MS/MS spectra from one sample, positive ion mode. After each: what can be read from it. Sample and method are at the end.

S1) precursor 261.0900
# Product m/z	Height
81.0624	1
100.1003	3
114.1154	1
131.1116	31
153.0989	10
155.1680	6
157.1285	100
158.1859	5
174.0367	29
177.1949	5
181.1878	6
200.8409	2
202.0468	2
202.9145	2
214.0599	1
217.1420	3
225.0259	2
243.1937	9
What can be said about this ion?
Composition C8H18N2NaO4S+; not identified further. A better scan would help confirm this. Some main peaks are unassigned, so the spectrum may be mixed. Observed at 1.8 min.

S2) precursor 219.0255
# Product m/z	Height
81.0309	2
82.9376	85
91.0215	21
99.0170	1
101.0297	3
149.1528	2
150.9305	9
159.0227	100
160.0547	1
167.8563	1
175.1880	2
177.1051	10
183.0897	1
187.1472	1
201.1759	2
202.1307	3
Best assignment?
Reads as inorganic or metal-containing ion. A better scan would help confirm this. Observed at 1.8 min.

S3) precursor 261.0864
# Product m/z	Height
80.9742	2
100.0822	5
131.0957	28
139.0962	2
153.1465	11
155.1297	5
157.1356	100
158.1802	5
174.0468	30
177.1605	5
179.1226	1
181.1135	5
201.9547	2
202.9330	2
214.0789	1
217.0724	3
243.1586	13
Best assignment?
Composition C8H18N2NaO4S+; not identified further. A better scan would help confirm this. Some main peaks are unassigned, so the spectrum may be mixed. Observed at 1.8 min.

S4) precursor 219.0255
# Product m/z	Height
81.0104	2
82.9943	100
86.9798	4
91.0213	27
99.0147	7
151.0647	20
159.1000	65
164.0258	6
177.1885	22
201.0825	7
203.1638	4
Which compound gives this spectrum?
Reads as inorganic or metal-containing ion. A better scan would help confirm this. Observed at 1.8 min.

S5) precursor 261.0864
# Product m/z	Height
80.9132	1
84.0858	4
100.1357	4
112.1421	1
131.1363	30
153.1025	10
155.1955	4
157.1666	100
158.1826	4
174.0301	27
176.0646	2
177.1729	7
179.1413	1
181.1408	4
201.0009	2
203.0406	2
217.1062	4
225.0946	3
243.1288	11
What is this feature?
Composition C8H18N2NaO4S+; not identified further. A better scan would help confirm this. Some main peaks are unassigned, so the spectrum may be mixed. Observed at 1.8 min.

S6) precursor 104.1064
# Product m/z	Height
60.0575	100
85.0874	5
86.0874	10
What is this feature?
Ion formula probably C5H14NO+. A better scan would help confirm this. Observed at 1.9 min.

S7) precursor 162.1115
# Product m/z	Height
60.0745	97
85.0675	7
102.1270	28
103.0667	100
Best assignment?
Ion formula probably C7H16NO3+. A better scan would help confirm this. Some main peaks are unassigned, so the spectrum may be mixed. Observed at 1.9 min.

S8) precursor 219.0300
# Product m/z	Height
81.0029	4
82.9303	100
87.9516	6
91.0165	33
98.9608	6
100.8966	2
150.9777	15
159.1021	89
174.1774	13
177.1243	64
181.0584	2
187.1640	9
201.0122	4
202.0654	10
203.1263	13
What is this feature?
Reads as inorganic or metal-containing ion. A better scan would help confirm this. Observed at 1.9 min.

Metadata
Species: Homo sapiens
Instrument: LTQ Orbitrap Velos (Thermo Scientific)
Preparation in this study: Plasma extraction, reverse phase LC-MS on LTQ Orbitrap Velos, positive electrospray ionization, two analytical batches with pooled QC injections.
Material: maternal plasma
Data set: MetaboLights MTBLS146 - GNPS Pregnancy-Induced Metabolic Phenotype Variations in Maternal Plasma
Keywords: Homo sapiens
MassIVE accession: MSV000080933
